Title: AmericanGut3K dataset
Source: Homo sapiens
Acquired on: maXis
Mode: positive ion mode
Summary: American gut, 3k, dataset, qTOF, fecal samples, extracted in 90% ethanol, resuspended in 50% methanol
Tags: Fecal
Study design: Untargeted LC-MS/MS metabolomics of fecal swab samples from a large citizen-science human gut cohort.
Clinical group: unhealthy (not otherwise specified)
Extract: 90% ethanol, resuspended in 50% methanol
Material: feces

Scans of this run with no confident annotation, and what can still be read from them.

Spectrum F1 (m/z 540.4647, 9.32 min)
very strong: [282.279 [C18H36NO+]]
medium: [537.535, 538.541, 268.264 [C17H34NO+], 223.063, 209.187, 299.304, 145.087, 149.135, 328.209 [C17H30NO5+], 284.285, 538.426, 281.304, 312.247, 356.069, 493.391, 107.088, 287.223]
Which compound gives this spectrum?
Likely formula C32H61NO5 ([M+H]+, ion C32H62NO5+). This scan alone may not settle the call.
Chance of each structure for C32H61NO5 [M+H]+: CC(C)CCCCCCCCCCC(=O)OC(CCCCCCCCCCC(C)C)CC(=O)NCC(=O)O: 9%; CCCCCCCCCCCCCC(=O)OC(CCCCCCCCCCCCC)CC(=O)NCC(=O)O (in silico): 7%; other: 84%

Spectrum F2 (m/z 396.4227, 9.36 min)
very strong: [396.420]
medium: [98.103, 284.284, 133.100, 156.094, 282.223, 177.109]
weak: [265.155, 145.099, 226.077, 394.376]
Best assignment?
Ion formula probably C26H54NO+. This scan alone may not settle the call.

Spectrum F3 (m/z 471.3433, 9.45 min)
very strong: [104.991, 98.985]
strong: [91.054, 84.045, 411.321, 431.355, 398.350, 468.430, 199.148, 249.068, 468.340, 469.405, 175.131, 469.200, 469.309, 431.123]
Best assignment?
Mass differences fit C2H4O2 to 411.321. By mass alone: 91.054 C7H7+, 84.045 C4H6NO+. No confident formula. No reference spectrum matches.

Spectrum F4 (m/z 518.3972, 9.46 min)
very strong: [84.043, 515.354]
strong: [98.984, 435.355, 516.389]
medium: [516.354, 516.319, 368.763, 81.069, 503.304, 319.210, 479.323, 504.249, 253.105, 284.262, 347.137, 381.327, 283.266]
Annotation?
Ion formula probably C33H53NNaO2+. Another ion of the same compound would help confirm this. Much of the strong signal is not assigned to this ion.

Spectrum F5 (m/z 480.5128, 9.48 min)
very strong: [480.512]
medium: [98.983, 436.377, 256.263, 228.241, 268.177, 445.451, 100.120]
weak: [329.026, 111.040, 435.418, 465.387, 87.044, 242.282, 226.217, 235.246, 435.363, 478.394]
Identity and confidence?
Ion formula probably C32H66NO+.

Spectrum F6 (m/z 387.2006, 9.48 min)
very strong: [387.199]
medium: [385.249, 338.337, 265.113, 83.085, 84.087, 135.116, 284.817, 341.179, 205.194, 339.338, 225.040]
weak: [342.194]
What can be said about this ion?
By mass alone: 135.116 C10H15+, 83.085 C6H11+. No confident formula. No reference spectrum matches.

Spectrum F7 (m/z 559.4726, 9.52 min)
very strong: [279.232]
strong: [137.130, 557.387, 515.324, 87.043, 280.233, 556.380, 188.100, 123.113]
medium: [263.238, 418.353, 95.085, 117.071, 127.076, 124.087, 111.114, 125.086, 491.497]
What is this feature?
Ion formula probably C36H63O4+. This scan alone may not settle the call.

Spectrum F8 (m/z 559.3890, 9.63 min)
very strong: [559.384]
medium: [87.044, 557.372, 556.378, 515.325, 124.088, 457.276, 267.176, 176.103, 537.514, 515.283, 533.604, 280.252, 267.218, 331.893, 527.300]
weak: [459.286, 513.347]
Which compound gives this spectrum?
Mass differences fit C2H6O to 513.347. By mass alone: 87.044 C4H7O2+. No confident formula. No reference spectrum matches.

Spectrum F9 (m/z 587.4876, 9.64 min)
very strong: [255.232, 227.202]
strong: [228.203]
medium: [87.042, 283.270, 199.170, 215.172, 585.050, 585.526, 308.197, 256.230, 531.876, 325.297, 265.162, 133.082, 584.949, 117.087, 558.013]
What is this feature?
Ion formula probably C34H67O7+. This scan alone may not settle the call.

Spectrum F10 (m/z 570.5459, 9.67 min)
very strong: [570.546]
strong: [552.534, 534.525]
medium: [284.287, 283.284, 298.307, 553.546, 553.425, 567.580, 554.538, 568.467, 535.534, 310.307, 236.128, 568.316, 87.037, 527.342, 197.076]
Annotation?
Ion formula probably C35H72NO4+.

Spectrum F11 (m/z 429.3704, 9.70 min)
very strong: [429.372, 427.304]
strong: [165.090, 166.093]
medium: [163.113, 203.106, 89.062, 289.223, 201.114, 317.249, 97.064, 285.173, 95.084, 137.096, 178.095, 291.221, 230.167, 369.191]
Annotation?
The ion is C29H49O2+. This scan alone may not settle the call.

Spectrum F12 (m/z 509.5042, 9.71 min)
very strong: [509.505 [C32H65N2O2+ (precursor)], 282.279 [C18H36NO+], 254.247 [C16H32NO+]]
medium: [271.275 [C16H35N2O+], 253.265, 226.216 [C14H28NO+], 283.287, 299.306 [C18H39N2O+], 255.242 [C15H31N2O+], 281.295 [C18H37N2+]]
weak: [311.315, 98.987, 441.977, 253.726, 327.133, 465.378, 475.292, 225.232 [C14H29N2+]]
Identity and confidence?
[M+H]+ of C32H64N2O2; probably N-[2-(tetradecanoylamino)ethyl]hexadecanamide, CCCCCCCCCCCCCCCC(=O)NCCNC(=O)CCCCCCCCCCCCC or a near isomer. Class: Fatty Acyls.
Chance of each structure for C32H64N2O2 [M+H]+: N-[2-(tetradecanoylamino)ethyl]hexadecanamide, CCCCCCCCCCCCCCCC(=O)NCCNC(=O)CCCCCCCCCCCCC: 74%; other: 26%

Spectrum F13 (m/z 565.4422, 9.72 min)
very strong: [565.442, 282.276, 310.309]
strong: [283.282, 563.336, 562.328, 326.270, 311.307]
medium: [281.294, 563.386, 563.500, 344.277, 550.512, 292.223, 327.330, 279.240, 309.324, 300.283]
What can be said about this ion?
Ion formula probably C32H62NaO6+. Another ion of the same compound would help confirm this. Much of the strong signal is not assigned to this ion.

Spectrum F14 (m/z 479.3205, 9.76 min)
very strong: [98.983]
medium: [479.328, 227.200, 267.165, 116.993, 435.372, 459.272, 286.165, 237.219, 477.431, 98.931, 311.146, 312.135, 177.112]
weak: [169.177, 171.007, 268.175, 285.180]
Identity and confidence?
Ion formula probably C28H47O4S+. This scan alone may not settle the call. Much of the strong signal is not assigned to this ion.

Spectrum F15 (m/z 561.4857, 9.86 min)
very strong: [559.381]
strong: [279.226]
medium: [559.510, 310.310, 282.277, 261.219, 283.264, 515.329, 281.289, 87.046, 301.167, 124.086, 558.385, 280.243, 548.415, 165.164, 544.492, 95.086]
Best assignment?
Ion formula probably C36H65O4+. This scan alone may not settle the call.

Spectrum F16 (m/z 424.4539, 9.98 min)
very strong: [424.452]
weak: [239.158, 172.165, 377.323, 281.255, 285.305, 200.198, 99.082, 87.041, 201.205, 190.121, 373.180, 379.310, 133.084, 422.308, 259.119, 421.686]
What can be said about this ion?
Ion formula probably C28H58NO+. This scan alone may not settle the call.

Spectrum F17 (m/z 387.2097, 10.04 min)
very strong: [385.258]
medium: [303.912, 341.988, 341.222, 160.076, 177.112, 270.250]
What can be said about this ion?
Ion formula probably C22H31N2O2S+.

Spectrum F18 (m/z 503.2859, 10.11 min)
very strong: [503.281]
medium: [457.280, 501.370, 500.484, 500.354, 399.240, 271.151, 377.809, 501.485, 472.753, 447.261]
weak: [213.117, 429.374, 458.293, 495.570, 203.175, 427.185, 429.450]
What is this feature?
Tentatively Probestin, CC(C)CC(NC(=O)C(O)C(N)Cc1ccccc1)C(=O)N1CCCC1C(=O)N1CCCC1C(=O)O or a related isomer (C26H38N4O6, [M+H]+).

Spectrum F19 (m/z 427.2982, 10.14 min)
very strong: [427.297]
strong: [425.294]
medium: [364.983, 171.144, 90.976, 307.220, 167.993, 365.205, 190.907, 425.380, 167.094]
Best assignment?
Ion formula probably C23H43N2O3S+. This scan alone may not settle the call.

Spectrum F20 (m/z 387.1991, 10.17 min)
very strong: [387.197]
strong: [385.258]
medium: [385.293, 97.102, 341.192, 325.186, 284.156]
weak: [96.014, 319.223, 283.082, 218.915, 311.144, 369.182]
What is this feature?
Mass differences fit CH2O2 to 341.192. By mass alone: 97.102 C7H13+. No confident formula. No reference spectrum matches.

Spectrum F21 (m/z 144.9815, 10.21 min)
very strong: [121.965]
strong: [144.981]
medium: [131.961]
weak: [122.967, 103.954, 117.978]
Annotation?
Reads as inorganic or metal-containing ion.

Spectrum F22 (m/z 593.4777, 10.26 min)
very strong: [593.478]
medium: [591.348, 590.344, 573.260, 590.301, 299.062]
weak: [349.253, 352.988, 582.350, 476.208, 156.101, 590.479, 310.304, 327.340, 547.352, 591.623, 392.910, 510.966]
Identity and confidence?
Ion formula probably C36H65O6+. This scan alone may not settle the call.

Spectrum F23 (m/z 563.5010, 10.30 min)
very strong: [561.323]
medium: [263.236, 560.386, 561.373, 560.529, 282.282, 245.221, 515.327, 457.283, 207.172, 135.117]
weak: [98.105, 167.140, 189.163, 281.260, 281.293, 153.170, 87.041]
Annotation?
The ion is C36H67O4+. This scan alone may not settle the call. Much of the strong signal is not assigned to this ion.

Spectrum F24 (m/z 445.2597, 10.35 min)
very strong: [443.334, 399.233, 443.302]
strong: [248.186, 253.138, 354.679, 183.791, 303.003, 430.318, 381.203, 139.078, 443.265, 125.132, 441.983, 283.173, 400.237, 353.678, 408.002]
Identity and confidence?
Ion formula probably C27H33N4O2+. This scan alone may not settle the call.

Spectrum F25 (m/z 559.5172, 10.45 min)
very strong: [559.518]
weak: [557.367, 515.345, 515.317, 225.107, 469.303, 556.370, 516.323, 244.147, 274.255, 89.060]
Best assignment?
Ion formula probably C34H68N2NaO2+. Another ion of the same compound would help confirm this.

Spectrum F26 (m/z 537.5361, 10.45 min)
very strong: [282.280 [C18H36NO+]]
strong: [537.535 [C34H69N2O2+ (precursor)], 283.284]
medium: [299.304 [C18H39N2O+], 281.296 [C18H37N2+]]
weak: [300.306, 284.285]
Annotation?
Tentatively N-[2-(hexadecanoylamino)ethyl]hexadecanamide, CCCCCCCCCCCCCCCC(=O)NCCNC(=O)CCCCCCCCCCCCCCC or a related isomer (C34H68N2O2, [M+H]+). Class: Fatty Acyls.
Chance of each structure for C34H68N2O2 [M+H]+: N-[2-(hexadecanoylamino)ethyl]hexadecanamide, CCCCCCCCCCCCCCCC(=O)NCCNC(=O)CCCCCCCCCCCCCCC: 68%; other: 32%

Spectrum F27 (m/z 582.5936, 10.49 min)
very strong: [282.279 [C18H36NO+], 537.534 [C34H69N2O2+ loss of C2H7N]]
strong: [538.533, 283.284]
medium: [281.297, 87.043 [C4H7O2+], 299.308, 300.308, 536.511, 563.000, 525.466, 205.081, 313.279, 400.970, 536.670, 394.949, 413.210, 223.964]
Best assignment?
Ion formula probably C36H76N3O2+. This scan alone may not settle the call.
Chance of each structure for C36H72N2O2 [M+NH4]+: N-[2-(hexadecanoylamino)ethyl]octadecanamide, CCCCCCCCCCCCCCCCCC(=O)NCCNC(=O)CCCCCCCCCCCCCCC: 30%; other: 70%
